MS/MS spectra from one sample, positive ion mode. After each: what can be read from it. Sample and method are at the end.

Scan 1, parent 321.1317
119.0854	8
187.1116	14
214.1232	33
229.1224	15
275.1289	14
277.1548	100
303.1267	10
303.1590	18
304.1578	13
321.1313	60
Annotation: By mass alone: 119.0854 C9H11+. RT = 5.7 min

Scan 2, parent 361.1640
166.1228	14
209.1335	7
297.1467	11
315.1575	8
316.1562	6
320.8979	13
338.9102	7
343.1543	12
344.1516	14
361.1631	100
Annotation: C20H25O6+; most likely C20H24O6 as [M+H]+. No structure assigned. Confidence 0.82. RT = 5.8 min.
Peak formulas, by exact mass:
  209.1335: C16H17+ (loss of C4H8O6)
  343.1543: C20H23O5+ (loss of H2O)
  361.1631: C20H25O6+ (precursor)
Structure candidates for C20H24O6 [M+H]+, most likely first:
  0.19 teucrin H-2, CC1CC(O)C23COC(=O)C2CCCC3C12CC(c1ccoc1)OC2=O
  0.07 CC1CC2OC(=O)C3CCCC(C14CC(c1ccoc1)OC4=O)C23CO
  0.06 C=C1C2CC3OC(=O)C4C(C)(C)CCC5OC(=O)C(C2)(C1O)C3C54C=O
  0.68 something else

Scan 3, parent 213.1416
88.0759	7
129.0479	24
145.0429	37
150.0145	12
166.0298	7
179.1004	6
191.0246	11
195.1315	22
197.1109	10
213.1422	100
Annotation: Neutral losses: H2O to 195.1315. RT = 5.8 min

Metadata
Source given for the study: environmental samples
Mass spectrometer: Q Exactive
Preparation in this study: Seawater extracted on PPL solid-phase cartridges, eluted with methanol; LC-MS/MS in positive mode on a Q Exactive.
Extract: PPL solid-phase extraction
Material: seawater dissolved organic matter
Method: positive mode
Dataset: Marine DOM Hawaii K-Bay Survey
